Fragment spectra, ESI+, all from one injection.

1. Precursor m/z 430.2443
81.0701:8[C6H9+] 84.0810:6[C5H10N+ tetrahydropyridinium (piperidine type)] 89.0599:8[C4H9O2+ (piece *CCC(=O)OC)] 99.0442:5[C5H7O2+] 102.0915:7[C5H12NO+] 115.0391:12[C5H7O3+ (piece *C(=O)CCC(=O)OC)] 123.1170:27[C9H15+] 159.0655:26[C7H11O4+ (piece *CCOC(=O)CCC(=O)OC)] 176.0920:4[C7H14NO4+] 216.1235:100[C10H18NO4+] 217.1270:5 242.1391:4[C12H20NO4+] 430.2442:26[C21H36NO8+ (precursor)]
Which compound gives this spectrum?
[M+H]+ of C21H35NO8, probably COC(=O)CCC(=O)OCCN1C(C)(C)CC(OC(=O)CCC(=O)OC)CC1(C)C. Estimated probability 0.78. RT 2.2 min.
Possible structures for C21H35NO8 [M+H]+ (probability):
  78% COC(=O)CCC(=O)OCCN1C(C)(C)CC(OC(=O)CCC(=O)OC)CC1(C)C
  22% something else

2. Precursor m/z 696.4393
87.0442:20[C4H7O2+] 89.0599:100[C4H9O2+ (piece *CCOCCO)] 131.0706:5[C6H11O3+] 133.0861:60[C6H13O3+ (piece *CCOCCOCCO)] 177.1125:18[C8H17O4+ (piece *CCOCCOCCOCCO)]
What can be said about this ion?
[M+NH4]+ of C30H62O16, probably HO-PEG15-OH, OCCOCCOCCOCCOCCOCCOCCOCCOCCOCCOCCOCCOCCOCCOCCO. Likely class: Organooxygen compounds. Estimated probability 0.89. RT 2.3 min.
Possible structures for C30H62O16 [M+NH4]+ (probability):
  89% HO-PEG15-OH, OCCOCCOCCOCCOCCOCCOCCOCCOCCOCCOCCOCCOCCOCCOCCO
  11% something else

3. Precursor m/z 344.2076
69.0340:28[C4H5O+] 83.0497:9[C5H7O+] 89.0602:6[C4H9O2+] 102.0916:5 107.0856:21[C8H11+] 111.0449:16[C6H7O2+] 119.0864:9[C9H11+] 129.0549:28[C6H9O3+] 135.0806:100[C9H11O+] 147.0657:20[C6H11O4+] 165.0762:45[C6H13O5+]
What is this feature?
Ion formula probably C17H30NO6+. Estimated probability 0.64. RT 2.3 min.

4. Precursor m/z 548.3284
59.0497:20[C3H7O+] 87.0442:37[C4H7O2+] 89.0599:100[C4H9O2+] 102.0917:5 103.0757:6[C5H11O2+] 117.0548:50[C5H9O3+] 131.0704:10[C6H11O3+] 133.0861:57[C6H13O3+] 161.0812:5[C7H13O4+] 175.0966:5[C8H15O4+] 177.1126:15[C8H17O4+]
What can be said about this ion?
Ion C23H50NO13+, likely [M+NH4]+ of C23H46O13; structure open. Estimated probability 0.81. RT 2.3 min.
Possible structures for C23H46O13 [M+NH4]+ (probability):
  24% O=C(O)CCOCCOCCOCCOCCOCCOCCOCCOCCOCCOCCO
  19% COC(=O)COCCOCCOCCOCCOCCOCCOCCOCCOCCOCCO
  57% something else

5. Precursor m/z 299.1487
57.0705:10[C4H9+] 69.0338:28[C4H5O+] 83.0496:11[C5H7O+] 87.0444:5[C4H7O2+] 89.0602:11[C4H9O2+] 99.0445:5[C5H7O2+] 107.0862:18[C8H11+] 111.0446:13[C6H7O2+] 123.1176:6[C9H15+] 129.0552:13[C6H9O3+] 135.0805:41[C9H11O+] 147.0663:4[C6H11O4+] 163.0763:5[C10H11O2+] 177.0920:13[C11H13O2+] 193.1392:4 201.1279:7[C14H17O+ (loss of CH6O5)] 202.1091:4 219.1385:100[C14H19O2+ (loss of CH4O4)] 282.1121:32
What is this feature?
Ion C15H23O6+, likely [M+H]+ of C15H22O6; structure open. Estimated probability 0.74. RT 2.3 min.

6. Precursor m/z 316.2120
62.0605:26[C2H8NO+] 81.0701:31[C6H9+] 102.0916:11[C5H12NO+] 115.0392:19[C5H7O3+] 123.1170:100[C9H15+] 124.1204:5 133.0499:8[C5H9O4+] 316.2121:29[C16H30NO5+ (precursor)]
What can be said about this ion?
Ion C16H30NO5+, likely [M+H]+ of C16H29NO5; structure open. Likely class: Fatty Acyls. Estimated probability 0.89. RT 2.3 min.
Possible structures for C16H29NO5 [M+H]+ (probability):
  16% COC(=O)CCC(=O)OC1CC(C)(C)N(CCO)C(C)(C)C1 (in silico)
  6% COC(=O)CCC(=O)OCCN1C(C)(C)CC(O)CC1(C)C
  78% something else

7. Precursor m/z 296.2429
57.0705:5[C4H9+] 59.0497:40[C3H7O+] 69.0705:9[C5H9+] 84.9602:5 89.0600:21[C4H9O2+] 97.0285:28[C5H5O2+] 98.9845:18 103.0755:16[C5H11O2+] 115.0394:16[C5H7O3+] 133.0498:100[C5H9O4+] 133.0866:9[C6H13O3+] 167.0470:45 195.1231:36[C8H19O5+] 215.1279:21 232.9290:23 250.9401:12
Best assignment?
Ion formula probably C14H34NO5+. A better scan would help confirm this. Estimated probability 0.58. RT 2.3 min.
Possible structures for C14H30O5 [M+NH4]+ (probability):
  15% CCOCC(C)OCC(C)OCC(C)OCC(C)O
  4% 2-[2-[2-(2-ethoxypropoxy)propoxy]propoxy]propan-1-ol, CCOC(C)COC(C)COC(C)COC(C)CO
  81% something else

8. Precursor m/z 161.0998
55.0548:3[C4H7+] 57.0704:6[C4H9+] 62.9904:7[CH3OS+ (loss of C7H14)] 69.0703:40[C5H9+ (loss of C3H8OS)] 77.0059:50[C2H5OS+ (loss of C6H12)] 85.1014:5[C6H13+ (loss of C2H4OS)] 91.0213:7[C3H7OS+ (loss of C5H10)] 111.1170:5[C8H15+ (loss of H2OS)] 161.0998:100[C8H17OS+ (precursor)]
What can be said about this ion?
Ion C8H17OS+, likely [M+H]+ of C8H16OS; structure open. Estimated probability 0.85. RT 2.3 min.
Possible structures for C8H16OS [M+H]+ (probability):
  22% 1-sulfinyloctane, CCCCCCCC=S=O
  4% 3-butyl-1-oxido-2,3,4,5-tetrahydrothiophen-1-ium, CCCCC1CC[S+]([O-])C1
  4% 2,4,6-trimethylthiane 1-oxide, CC1CC(C)S(=O)C(C)C1
  70% something else

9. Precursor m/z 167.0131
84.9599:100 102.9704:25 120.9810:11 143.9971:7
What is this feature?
Likely inorganic or metal-containing ion. Estimated probability 0.80. RT 2.3 min.

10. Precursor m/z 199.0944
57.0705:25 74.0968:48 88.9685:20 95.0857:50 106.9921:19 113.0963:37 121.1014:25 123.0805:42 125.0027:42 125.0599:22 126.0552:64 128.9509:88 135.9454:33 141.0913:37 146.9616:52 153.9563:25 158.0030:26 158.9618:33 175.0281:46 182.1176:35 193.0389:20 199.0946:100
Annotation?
Composition C8H16NaO4+; not identified further. Another ion of the same compound would help confirm this. Some main peaks are unassigned, so the spectrum may be mixed. RT 2.3 min.

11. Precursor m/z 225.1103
57.0705:10[C4H9+] 71.0495:18[C4H7O+] 89.0601:20[C4H9O2+] 95.0859:10[C7H11+] 99.0444:22[C5H7O2+] 107.0858:11[C8H11+] 119.0859:9[C9H11+] 121.1020:9[C9H13+] 123.0809:8[C8H11O+] 125.0967:9[C8H13O+] 137.0964:25[C9H13O+ (loss of CH5NaO3)] 147.1169:9 149.0965:16[C10H13O+ (loss of H5NaO3)] 161.0125:9 161.0965:10 165.0912:9[C10H13O2+ (loss of H5NaO2)] 165.1278:10 179.1075:10 189.1274:16 207.1001:40[C10H16NaO3+ (loss of H2O)] 207.1384:100 225.1104:95[C10H18NaO4+ (precursor)]
What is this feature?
Ion formula probably C10H18NaO4+. Estimated probability 0.53. RT 2.4 min.

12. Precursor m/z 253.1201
69.0703:19[C5H9+] 98.9843:37[H4O4P+] 167.0471:100[C5H12O4P+ (loss of C5H10O)] 253.1202:7[C10H22O5P+ (precursor)]
Best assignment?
Ion formula probably C10H22O5P+. Estimated probability 0.71. RT 2.4 min.
Possible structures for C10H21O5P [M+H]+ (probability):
  14% CC(C)(CO)COP1(=O)OCC(C)(C)CO1 (in silico)
  7% CCC(OP1(=O)OCC(C)(C)CO1)C(C)O
  79% something else

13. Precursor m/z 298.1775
69.0702:8[C5H9+] 98.9843:18 167.0471:100[C10H8NaO+] 253.1202:35[C15H18NaO2+ (loss of C2H7N)]
Identity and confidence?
Ion formula probably C17H25NNaO2+. Another ion of the same compound would help confirm this. Estimated probability 0.68. RT 2.4 min.

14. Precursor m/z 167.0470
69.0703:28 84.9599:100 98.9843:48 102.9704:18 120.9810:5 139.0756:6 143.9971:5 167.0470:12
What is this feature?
Ion formula probably C10H8NaO+. Another ion of the same compound would help confirm this. Some main peaks are unassigned, so the spectrum may be mixed. RT 2.4 min.

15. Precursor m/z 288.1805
56.0500:9[C3H6N+] 58.0657:20[C3H8N+] 72.0811:44[C4H10N+] 74.0604:52[C3H8NO+] 81.0701:25[C6H9+] 83.0732:4 95.0857:4[C7H11+] 100.0758:100[C5H10NO+] 115.0392:17[C5H7O3+ (piece *C(=O)CCC(=O)OC)] 123.1170:76[C9H15+] 156.1386:41[C9H18NO+ (piece *C1CC(C)(C)N(O)C(C)(C)C1)] 288.1804:12[C14H26NO5+ (precursor)]
Best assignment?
[M+H]+ of C14H25NO5, probably COC(=O)CCC(=O)OC1CC(C)(C)N(O)C(C)(C)C1. Estimated probability 0.73. RT 2.4 min.
Possible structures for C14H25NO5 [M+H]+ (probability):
  73% COC(=O)CCC(=O)OC1CC(C)(C)N(O)C(C)(C)C1
  27% something else

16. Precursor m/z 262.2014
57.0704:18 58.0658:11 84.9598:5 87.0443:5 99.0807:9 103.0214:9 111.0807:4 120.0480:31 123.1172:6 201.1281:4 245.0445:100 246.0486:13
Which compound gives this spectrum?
Ion formula probably C13H28NO4+. A better scan would help confirm this. Some main peaks are unassigned, so the spectrum may be mixed. RT 2.4 min.

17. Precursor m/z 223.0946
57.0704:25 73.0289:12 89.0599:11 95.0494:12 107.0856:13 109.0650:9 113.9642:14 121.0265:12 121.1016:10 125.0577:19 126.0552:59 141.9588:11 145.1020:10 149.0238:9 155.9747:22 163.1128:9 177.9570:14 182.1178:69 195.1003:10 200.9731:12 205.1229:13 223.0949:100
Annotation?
Ion formula probably C10H16NaO4+. A better scan would help confirm this. RT 2.4 min.

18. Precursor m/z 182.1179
57.0704:27[C4H9+] 58.0658:5[C3H8N+] 72.0812:8[C4H10N+] 72.9375:4 93.0701:5[C7H9+ (loss of C3H7NO2)] 95.0857:4[C7H11+ (loss of C3H5NO2)] 113.9639:40 119.0858:6[C9H11+ (loss of CH5NO2)] 121.1012:8[C9H13+ (loss of CH3NO2)] 123.0807:10[C8H11O+ (loss of C2H5NO)] 124.0759:5[C7H10NO+ (loss of C3H6O)] 126.0551:100[C6H8NO2+ (loss of C4H8)] 131.9745:17 141.9588:8 159.9696:8 165.0914:7[C10H13O2+ (loss of NH3)] 182.1177:31[C10H16NO2+ (precursor)]
Best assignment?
Ion C10H16NO2+, likely [M+H]+ of C10H15NO2; structure open. Estimated probability 0.84. RT 2.5 min.

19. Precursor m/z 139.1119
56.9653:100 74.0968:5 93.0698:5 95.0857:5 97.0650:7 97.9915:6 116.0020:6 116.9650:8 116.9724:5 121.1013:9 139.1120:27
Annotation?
Composition C9H15O+; not identified further. Some main peaks are unassigned, so the spectrum may be mixed. RT 2.5 min.

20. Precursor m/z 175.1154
55.0547:6[C4H7+] 56.9653:12 57.0704:13[C4H9+] 69.0702:49[C5H9+] 77.0058:20[C2H5OS+ (loss of C7H14)] 81.0701:9[C6H9+ (loss of C3H10OS)] 83.0857:25[C6H11+ (loss of C3H8OS)] 91.0212:7[C3H7OS+ (loss of C6H12)] 93.0370:6[C3H9OS+ (loss of C6H10)] 97.9913:4 105.0371:4[C4H9OS+ (loss of C5H10)] 105.0701:4 109.0650:4 119.0857:8 125.0026:4 125.1325:6[C9H17+ (loss of H2OS)] 133.1013:9 143.0725:11 151.9380:9 169.0861:6 170.0233:4 175.1153:100[C9H19OS+ (precursor)]
What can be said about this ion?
Ion C9H19OS+, likely [M+H]+ of C9H18OS; structure open. Estimated probability 0.74. RT 2.5 min.

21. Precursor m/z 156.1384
57.0704:19[C4H9+ (loss of C5H9NO)] 72.0811:100[C4H10N+ (loss of C5H8O)] 156.1385:18[C9H18NO+ (precursor)]
What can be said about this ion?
Ion C9H18NO+, likely [M+H]+ of C9H17NO; structure open. Estimated probability 0.70. RT 2.5 min.

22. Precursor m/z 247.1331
57.0704:11[C4H9+] 124.0872:11 144.1021:16 149.0600:17[C9H9O2+ (loss of C6H10O)] 163.0755:8[C10H11O2+ (loss of C5H8O)] 191.0705:100[C11H11O3+ (loss of C4H8)] 192.0738:6 247.1331:14[C15H19O3+ (precursor)]
What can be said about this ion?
Ion C15H19O3+, likely [M+H]+ of C15H18O3; structure open. Estimated probability 0.72. RT 2.6 min.
Possible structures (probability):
  17% 7-methoxy-8-(3-methylbut-2-enyl)-3,4-dihydrochromen-2-one, COc1ccc2c(c1CC=C(C)C)OC(=O)CC2 as [M+H]+
  11% CC(C)=CCc1c(O)cc(O)c(C(=O)C(C)C)c1O as [M+H-H2O]+
  72% something else

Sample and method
Source given for the study: environmental samples
MS platform: Q Exactive
Preparation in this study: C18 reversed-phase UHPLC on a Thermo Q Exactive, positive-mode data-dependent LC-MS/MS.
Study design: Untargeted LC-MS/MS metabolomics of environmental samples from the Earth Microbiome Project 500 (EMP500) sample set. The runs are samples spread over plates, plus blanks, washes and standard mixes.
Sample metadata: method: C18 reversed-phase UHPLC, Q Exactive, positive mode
Title: EMP 500 Metabolomics
